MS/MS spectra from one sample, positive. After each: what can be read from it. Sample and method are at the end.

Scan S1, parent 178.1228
55.935 14
58.066 187 C3H8N+
59.073 17
73.029 30
88.969 11
91.054 102 C7H7+
119.049 417 C8H7O+
120.053 42
128.951 45
135.946 22
146.961 26
149.012 12
153.956 13
178.123 999 precursor
ID: Tentatively trimethyl(phenacyl)azanium, C[N+](C)(C)CC(=O)c1ccccc1 or a related isomer (C11H16NO, [M]+). RT = 60 s.
Ranked candidates for C11H16NO [M]+: 0.45 trimethyl(phenacyl)azanium, C[N+](C)(C)CC(=O)c1ccccc1; 0.55 not listed

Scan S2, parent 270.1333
67.054 15 C5H7+
70.066 29 C4H8N+
72.081 41 C4H10N+
81.070 8
84.081 12 C5H10N+
85.065 105 C5H9O+
86.097 53 C5H12N+
95.049 8
107.085 8
125.047 8
140.071 240 C7H10NO2+
141.074 12
183.149 37
211.145 111
224.128 250 C12H18NO3+
225.131 29
253.167 24
270.133 999 precursor
ID: C13H20NO5+; most likely C13H19NO5 as [M+H]+. No structure assigned. This scan alone may not settle the call. RT = 61 s

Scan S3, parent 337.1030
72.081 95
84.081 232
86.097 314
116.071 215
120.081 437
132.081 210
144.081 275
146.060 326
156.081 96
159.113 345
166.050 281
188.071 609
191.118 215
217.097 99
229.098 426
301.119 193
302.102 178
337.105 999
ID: Low-mass fragments fit 144.081 C10H10N+, 132.081 C9H10N+, 120.081 C8H10N+, 116.071 C5H10NO2+, 86.097 C5H12N+, 84.081 C5H10N+, 72.081 C4H10N+. Often a marker: 120.081 (phenylalanine immonium), 86.097 (leucine or isoleucine immonium), 84.081 (lysine or pipecolate immonium); isomers are possible. Tentative formulas, best first: C15H17N2O7+, score 0.41. RT = 61 s

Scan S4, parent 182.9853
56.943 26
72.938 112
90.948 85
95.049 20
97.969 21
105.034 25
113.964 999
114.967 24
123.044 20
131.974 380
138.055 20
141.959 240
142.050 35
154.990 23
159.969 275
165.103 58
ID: Likely inorganic or metal-containing ion. RT = 62 s

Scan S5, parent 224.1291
58.066 121 C3H8N+
60.081 64 C3H10N+
73.029 93 C3H5O2+
79.054 62 C6H7+
93.070 216 C7H9+
113.964 54
120.081 999 C8H10N+
121.065 150 C8H9O+
121.084 124
141.959 79
155.975 86
165.055 337 C9H9O3+
166.086 660 C9H12NO2+
167.090 102
177.103 225
177.957 73
200.973 78
224.129 829 precursor
ID: Tentative composition C12H18NO3+. This scan alone may not settle the call. RT = 63 s

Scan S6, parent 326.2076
70.066 999 C4H8N+
72.081 127 C4H10N+
84.045 132 C4H6NO+
84.081 463 C5H10N+
86.097 412 C5H12N+
89.060 406
116.071 167 C5H10NO2+
120.081 287 C8H10N+
130.097 139 C5H12N3O+
133.086 304
183.150 301 C10H19N2O+
196.029 140
211.144 292 C11H19N2O2+
213.124 905 C10H17N2O3+
259.990 346
278.000 283
303.979 118
321.991 269
ID: C16H28N3O4+; most likely C16H27N3O4 as [M+H]+. No structure assigned. RT = 63 s.
Ranked candidates for C16H27N3O4 [M+H]+: 0.11 Ile-Pro-Pro, CCC(C)C(N)C(=O)N1CCCC1C(=O)N1CCCC1C(=O)O; 0.09 Leu-Pro-Pro, CC(C)CC(N)C(=O)N1CCCC1C(=O)N1CCCC1C(=O)O; 0.80 not listed

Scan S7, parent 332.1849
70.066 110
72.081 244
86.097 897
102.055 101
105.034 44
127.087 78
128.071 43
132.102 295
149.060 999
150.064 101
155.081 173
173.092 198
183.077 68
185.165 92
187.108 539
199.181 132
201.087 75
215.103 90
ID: Low-mass fragments fit 102.055 C4H8NO2+, 86.097 C5H12N+, 72.081 C4H10N+, 70.066 C4H8N+. Often a marker: 86.097 (leucine or isoleucine immonium); isomers are possible. RT = 65 s

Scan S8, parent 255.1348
84.081 233 C5H10N+
84.960 422
86.097 183 C5H12N+
87.044 93 C4H7O2+
89.060 999 C4H9O2+
102.971 81
123.055 104 C6H7N2O+
126.055 106 C6H8NO2+
133.086 610 C6H13O3+
134.097 262 C9H12N+
192.102 112 C11H14NO2+
204.933 200
209.128 197 C11H17N2O2+
213.923 220
232.929 509
239.149 820
250.939 107
255.133 224 precursor
ID: Tentative composition C12H19N2O4+. RT = 66 s

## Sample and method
Organism: Mus musculus
Acquired on: Q Exactive
Material: feces
Strain: C57BL/6N
Method: C18 UHPLC, Q Exactive, positive mode
Project: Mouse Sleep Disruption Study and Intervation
